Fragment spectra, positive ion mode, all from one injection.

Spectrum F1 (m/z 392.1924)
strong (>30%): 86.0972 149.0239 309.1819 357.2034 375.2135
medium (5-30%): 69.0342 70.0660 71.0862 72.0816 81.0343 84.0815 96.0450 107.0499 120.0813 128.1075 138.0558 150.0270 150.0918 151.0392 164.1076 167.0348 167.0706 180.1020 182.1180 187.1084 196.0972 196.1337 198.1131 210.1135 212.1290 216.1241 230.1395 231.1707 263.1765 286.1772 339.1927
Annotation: Best ion formula, uncertain: C17H30NO9+. The call may need more than this one scan. Confidence 0.67. RT = 1.8 min

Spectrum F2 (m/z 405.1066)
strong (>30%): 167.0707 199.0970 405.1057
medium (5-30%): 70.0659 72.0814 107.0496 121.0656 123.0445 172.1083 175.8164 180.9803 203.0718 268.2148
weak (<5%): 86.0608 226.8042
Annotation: Tentative formulas, best first: C15H22N2O9P+ 0.80. Top candidate: [M+H]+ of C15H21N2O9P. Assuming C15H22N2O9P+: main product ions: 203.0718 C12H11O3+, 199.0970 C10H15O4+, 167.0707 C9H11O3+, 123.0445 C7H7O2+, 107.0496 C7H7O+, 70.0659 C4H8N+. RT = 1.9 min

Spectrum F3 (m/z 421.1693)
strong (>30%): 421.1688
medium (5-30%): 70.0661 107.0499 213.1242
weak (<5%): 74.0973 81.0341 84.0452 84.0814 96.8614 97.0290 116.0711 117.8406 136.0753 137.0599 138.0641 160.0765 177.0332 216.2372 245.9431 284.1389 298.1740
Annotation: Low-mass fragments fit 116.0711 C5H10NO2+, 107.0499 C7H7O+, 97.0290 C5H5O2+. RT = 1.9 min

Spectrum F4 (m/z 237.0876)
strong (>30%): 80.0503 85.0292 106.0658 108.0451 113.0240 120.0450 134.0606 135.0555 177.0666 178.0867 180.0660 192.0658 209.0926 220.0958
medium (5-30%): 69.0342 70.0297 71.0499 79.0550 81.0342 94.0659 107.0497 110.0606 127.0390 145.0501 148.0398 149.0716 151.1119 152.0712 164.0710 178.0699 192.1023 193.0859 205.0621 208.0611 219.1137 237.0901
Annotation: Main product ions: 177.0666 C9H9N2O2+, 134.0606 C8H8NO+. Best ion formula, uncertain: C11H13N2O4+. Confidence 0.79. RT = 1.9 min

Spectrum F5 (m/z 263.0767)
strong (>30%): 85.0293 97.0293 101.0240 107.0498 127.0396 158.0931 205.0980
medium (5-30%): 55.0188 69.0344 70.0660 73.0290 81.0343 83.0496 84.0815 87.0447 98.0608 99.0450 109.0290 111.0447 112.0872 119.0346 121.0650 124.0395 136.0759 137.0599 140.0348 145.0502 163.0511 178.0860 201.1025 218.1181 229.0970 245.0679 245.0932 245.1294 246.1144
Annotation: Precursor loses H2O to 245.0679, C6H10O5 to 101.0240, C6H8O6 to 87.0447. Low-mass fragments fit 127.0396 C6H7O3+, 101.0240 C4H5O3+, 85.0293 C4H5O2+. RT = 1.9 min

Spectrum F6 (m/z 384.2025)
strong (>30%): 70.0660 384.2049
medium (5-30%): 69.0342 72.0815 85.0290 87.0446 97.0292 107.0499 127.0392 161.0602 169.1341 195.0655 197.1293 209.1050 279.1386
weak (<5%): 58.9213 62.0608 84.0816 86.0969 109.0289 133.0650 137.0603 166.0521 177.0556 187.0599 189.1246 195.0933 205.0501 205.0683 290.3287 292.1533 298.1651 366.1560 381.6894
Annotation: Fragments: 107.0499 C7H7O+, 87.0446 C4H7O2+, 85.0290 C4H5O2+, 70.0660 C4H8N+. Best ion formula, uncertain: C19H30NO7+. Confidence 0.81. RT = 1.9 min

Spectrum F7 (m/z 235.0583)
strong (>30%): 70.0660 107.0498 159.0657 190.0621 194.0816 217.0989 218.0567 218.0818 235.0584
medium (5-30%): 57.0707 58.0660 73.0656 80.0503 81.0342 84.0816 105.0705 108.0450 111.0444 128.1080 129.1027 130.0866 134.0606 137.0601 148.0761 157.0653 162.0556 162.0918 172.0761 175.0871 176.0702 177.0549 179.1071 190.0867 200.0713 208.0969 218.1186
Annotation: Low-mass fragments fit 107.0498 C7H7O+, 81.0342 C5H5O+, 70.0660 C4H8N+. RT = 2.0 min

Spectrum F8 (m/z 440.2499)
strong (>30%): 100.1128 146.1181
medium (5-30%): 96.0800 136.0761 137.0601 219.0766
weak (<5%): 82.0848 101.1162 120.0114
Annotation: Tentative formulas, best first: C19H38NO10+ 0.84. Low-mass fragments fit 146.1181 C7H16NO2+, 136.0761 C8H10NO+, 100.1128 C6H14N+. RT = 2.0 min

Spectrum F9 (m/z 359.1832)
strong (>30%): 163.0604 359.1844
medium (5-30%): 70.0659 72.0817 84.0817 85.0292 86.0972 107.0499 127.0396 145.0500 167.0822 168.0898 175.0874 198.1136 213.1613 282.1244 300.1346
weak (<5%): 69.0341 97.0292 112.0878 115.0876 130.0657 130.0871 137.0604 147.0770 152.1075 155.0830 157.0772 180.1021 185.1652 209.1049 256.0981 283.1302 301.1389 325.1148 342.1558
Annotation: Low-mass fragments fit 167.0822 C8H11N2O2+, 86.0972 C5H12N+, 85.0292 C4H5O2+. RT = 2.0 min

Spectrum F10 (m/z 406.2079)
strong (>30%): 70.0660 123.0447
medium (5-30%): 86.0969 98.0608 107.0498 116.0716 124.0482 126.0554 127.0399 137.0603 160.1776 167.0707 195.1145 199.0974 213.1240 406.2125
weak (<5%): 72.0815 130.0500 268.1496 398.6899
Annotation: Low-mass fragments fit 123.0447 C7H7O2+, 98.0608 C5H8NO+, 70.0660 C4H8N+. RT = 2.1 min

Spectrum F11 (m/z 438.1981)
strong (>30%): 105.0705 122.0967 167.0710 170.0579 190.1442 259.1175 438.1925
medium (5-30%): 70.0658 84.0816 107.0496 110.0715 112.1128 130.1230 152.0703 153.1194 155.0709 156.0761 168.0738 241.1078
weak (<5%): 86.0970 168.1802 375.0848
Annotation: The ion is C18H32NO11+. This scan alone may not settle the call. Confidence 0.97. RT = 2.1 min

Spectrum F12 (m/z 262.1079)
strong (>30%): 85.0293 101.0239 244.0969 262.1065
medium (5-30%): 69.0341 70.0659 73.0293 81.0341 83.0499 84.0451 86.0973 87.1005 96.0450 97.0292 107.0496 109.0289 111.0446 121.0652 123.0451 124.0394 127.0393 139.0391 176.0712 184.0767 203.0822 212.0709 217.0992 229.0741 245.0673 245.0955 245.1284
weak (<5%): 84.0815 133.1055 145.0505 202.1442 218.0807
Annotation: Precursor loses H2O to 244.0969. Low-mass fragments fit 121.0652 C8H9O+, 101.0239 C4H5O3+, 85.0293 C4H5O2+. RT = 2.1 min

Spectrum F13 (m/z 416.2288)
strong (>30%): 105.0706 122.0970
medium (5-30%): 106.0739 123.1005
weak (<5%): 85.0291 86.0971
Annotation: Low-mass fragments fit 122.0970 C8H12N+, 105.0706 C8H9+. RT = 2.1 min

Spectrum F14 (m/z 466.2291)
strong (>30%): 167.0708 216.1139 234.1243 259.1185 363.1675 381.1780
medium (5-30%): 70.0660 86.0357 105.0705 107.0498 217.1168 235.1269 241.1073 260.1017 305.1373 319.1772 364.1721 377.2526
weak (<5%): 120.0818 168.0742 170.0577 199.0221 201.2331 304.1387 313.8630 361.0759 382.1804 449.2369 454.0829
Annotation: Low-mass fragments fit 107.0498 C7H7O+, 105.0705 C8H9+. RT = 2.1 min

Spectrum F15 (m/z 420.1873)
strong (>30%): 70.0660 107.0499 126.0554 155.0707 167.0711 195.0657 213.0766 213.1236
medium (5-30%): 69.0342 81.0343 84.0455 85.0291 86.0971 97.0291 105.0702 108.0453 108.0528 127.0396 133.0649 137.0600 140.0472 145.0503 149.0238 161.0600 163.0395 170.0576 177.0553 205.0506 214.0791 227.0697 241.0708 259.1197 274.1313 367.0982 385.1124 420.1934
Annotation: Best ion formula, uncertain: C18H30NO10+. Confidence 0.83. RT = 2.2 min

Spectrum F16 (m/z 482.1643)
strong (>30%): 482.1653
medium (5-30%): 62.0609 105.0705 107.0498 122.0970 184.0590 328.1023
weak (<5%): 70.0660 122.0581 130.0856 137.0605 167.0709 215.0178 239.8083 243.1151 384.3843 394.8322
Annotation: Tentative formulas, best first: C20H29NNaO11+ 0.78. Top candidate: [M+Na]+ of C20H29NO11. Assuming C20H29NNaO11+: fragment formulas: 328.1023 C12H19NNaO8+, 184.0590 C6H11NNaO4+, 122.0970 C8H12N+, 107.0498 C7H7O+, 105.0705 C8H9+, 62.0609 C2H8NO+. RT = 2.2 min

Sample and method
Organism or sample type: Cyrtopodium glutiniferum
MS platform: Q Exactive Plus
Preparation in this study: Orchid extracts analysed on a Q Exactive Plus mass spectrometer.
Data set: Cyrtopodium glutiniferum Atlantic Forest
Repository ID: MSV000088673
